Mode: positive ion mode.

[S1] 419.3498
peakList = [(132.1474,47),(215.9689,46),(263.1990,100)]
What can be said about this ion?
C27H47O3+; most likely C27H46O3 as [M+H]+. No structure assigned. (p = 0.71). Observed at 62.1 min.
Annotated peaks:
263.1990: C17H27O2+
Chance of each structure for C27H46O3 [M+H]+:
7alpha,25-dihydroxycholesterol, CC(CCCC(C)(C)O)C1CCC2C3C(O)C=C4CC(O)CCC4(C)C3CCC12C, p=0.10
not listed, p=0.90

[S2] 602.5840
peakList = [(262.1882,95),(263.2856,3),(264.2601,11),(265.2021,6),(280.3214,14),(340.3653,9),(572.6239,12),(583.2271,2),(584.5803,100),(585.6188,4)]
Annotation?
Ion formula C40H76NO2+; adduct and structure open. A better scan would help confirm this. Observed at 62.2 min.

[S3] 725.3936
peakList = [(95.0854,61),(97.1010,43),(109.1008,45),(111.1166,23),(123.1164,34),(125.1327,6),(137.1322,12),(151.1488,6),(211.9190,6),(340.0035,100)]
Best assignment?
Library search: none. No confident formula. By mass alone: 137.1322 C10H17+, 125.1327 C9H17+, 123.1164 C9H15+, 111.1166 C8H15+, 109.1008 C8H13+, 97.1010 C7H13+, 95.0854 C7H11+. Observed at 62.3 min.

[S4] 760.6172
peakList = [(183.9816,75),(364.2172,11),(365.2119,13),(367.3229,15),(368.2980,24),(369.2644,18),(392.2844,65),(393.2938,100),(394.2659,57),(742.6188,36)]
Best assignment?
Best ion formula, uncertain: C43H87NO7P+. A better scan would help confirm this. Observed at 62.4 min.

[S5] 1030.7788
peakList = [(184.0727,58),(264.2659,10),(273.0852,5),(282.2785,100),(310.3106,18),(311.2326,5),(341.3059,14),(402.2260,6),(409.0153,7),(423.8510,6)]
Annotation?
C61H109NO9P+; most likely C61H108NO9P as [M+H]+. No structure assigned. (p = 0.71). Observed at 62.5 min.
Annotated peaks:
341.3059: C21H41O3+
311.2326: C15H36O4P+
310.3106: C20H40NO+
282.2785: C18H36NO+
184.0727: C5H15NO4P+
Chance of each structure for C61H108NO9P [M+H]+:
CCC=CCC=CCC=CCC=CCC=CCC=CCCC(=O)OC(COC(=O)CCCCCCCCCCCCCCCCC)COP(=O)(O)OCCNC(=O)CCCCCCCCCCCCCCC, p=0.10
CCC=CCC=CCC=CCC=CCC=CCC=CCCC(=O)OCC(COP(=O)(O)OCCNC(=O)CCCCCCCCCCCCCCC)OC(=O)CCCCCCCCCCCCCCCCC, p=0.09
CCCCCC=CCC=CCC=CCC=CCC=CCCC(=O)OC(COC(=O)CCCCCCCC=CCCCCCCCC)COP(=O)(O)OCCNC(=O)CCCCCCCCCCCCCCC, p=0.05
CCCCCC=CCC=CCC=CCC=CCC=CCCC(=O)OCC(COP(=O)(O)OCCNC(=O)CCCCCCCCCCCCCCC)OC(=O)CCCCCCCC=CCCCCCCCC, p=0.04
CCCCCC=CCC=CCC=CCC=CCC=CCCC(=O)OCC(COP(=O)(O)OCCNC(=O)CCCCCCCCCCCCCCC)OC(=O)CCCCCCCCCC=CCCCCCC, p=0.04
not listed, p=0.68

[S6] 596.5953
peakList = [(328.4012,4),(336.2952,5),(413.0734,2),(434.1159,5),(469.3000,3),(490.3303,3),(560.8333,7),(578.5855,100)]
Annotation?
Likely the lipid Cer 38:0;O2 (C38H77NO3, [M+H]+). (p = 0.71). Observed at 62.5 min.
Annotated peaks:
578.5855: C38H76NO2+

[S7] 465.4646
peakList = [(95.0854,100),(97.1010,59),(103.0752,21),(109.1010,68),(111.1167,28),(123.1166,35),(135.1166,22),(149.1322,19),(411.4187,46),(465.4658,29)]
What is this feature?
Best ion formula, uncertain: C31H61O2+. This ion alone may not settle the call. (p = 0.51). Observed at 62.6 min.
Annotated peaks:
465.4658: C31H61O2+ precursor
411.4187: C27H55O2+
149.1322: C11H17+
135.1166: C10H15+
123.1166: C9H15+
111.1167: C8H15+
109.1010: C8H13+
103.0752: C5H11O2+
97.1010: C7H13+
95.0854: C7H11+

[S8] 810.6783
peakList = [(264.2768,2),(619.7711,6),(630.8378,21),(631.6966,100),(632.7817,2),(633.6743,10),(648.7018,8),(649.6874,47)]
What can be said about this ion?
Best ion formula, uncertain: C48H92NO8+. (p = 0.55). Observed at 62.7 min.
Annotated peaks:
649.6874: C44H89O2+
648.7018: C44H90NO+

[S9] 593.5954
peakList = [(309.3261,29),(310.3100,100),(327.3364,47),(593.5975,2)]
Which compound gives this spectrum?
Likely CCCCCCCCCCCCCCCCCC(=O)NCCNC(=O)CCCCCCCCCCCCCCCCC or a close isomer (C38H76N2O2, [M+H]+). (p = 0.75). Observed at 62.7 min.
Annotated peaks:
593.5975: C38H77N2O2+ precursor
327.3364: C20H43N2O+
310.3100: C20H40NO+
309.3261: C20H41N2+
Chance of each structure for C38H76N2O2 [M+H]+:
CCCCCCCCCCCCCCCCCC(=O)NCCNC(=O)CCCCCCCCCCCCCCCCC, p=0.75
not listed, p=0.25

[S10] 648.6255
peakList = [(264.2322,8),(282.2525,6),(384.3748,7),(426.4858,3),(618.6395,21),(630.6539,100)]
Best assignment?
Ion formula C42H82NO3+; adduct and structure open. A better scan would help confirm this. Some main peaks are unassigned, so the spectrum may be mixed. Observed at 62.8 min.

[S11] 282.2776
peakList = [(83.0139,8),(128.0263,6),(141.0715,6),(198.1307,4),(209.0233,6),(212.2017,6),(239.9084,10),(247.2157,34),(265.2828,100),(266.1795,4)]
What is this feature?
Ion formula C18H36NO+; adduct and structure open. A better scan would help confirm this. Some main peaks are unassigned, so the spectrum may be mixed. Observed at 62.8 min.

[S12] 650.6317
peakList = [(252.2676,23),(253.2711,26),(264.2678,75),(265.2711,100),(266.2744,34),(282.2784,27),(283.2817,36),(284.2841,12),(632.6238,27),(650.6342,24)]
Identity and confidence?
Best ion formula, uncertain: C42H82NO3+. The selected precursor is its M+2 isotope peak. Observed at 62.9 min.

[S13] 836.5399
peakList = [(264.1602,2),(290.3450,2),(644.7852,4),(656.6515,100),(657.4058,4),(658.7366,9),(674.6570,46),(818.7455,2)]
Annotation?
Best ion formula, uncertain: C46H79NO10P+. A better scan would help confirm this. Some main peaks are unassigned, so the spectrum may be mixed. Observed at 63.1 min.

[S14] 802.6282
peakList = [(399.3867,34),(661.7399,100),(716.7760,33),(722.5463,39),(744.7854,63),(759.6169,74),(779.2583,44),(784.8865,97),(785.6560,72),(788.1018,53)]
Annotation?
Ion formula C45H89NO8P+; adduct and structure open. A better scan would help confirm this. Observed at 63.2 min.

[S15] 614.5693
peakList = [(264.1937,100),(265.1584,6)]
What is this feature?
Best ion formula, uncertain: C37H76NO5+. Observed at 63.2 min.

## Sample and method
Source: Mus musculus
Mass spectrometer: LTQ Orbitrap Velos
This injection: material: brain cortex; time: 2 days; extract: MPLEx chloroform/methanol, lipid phase; strain: C57BL/6J; treatment: wild-type West Nile virus; method: LC-MS/MS lipidomics, positive mode, C18 150 mm
Dataset: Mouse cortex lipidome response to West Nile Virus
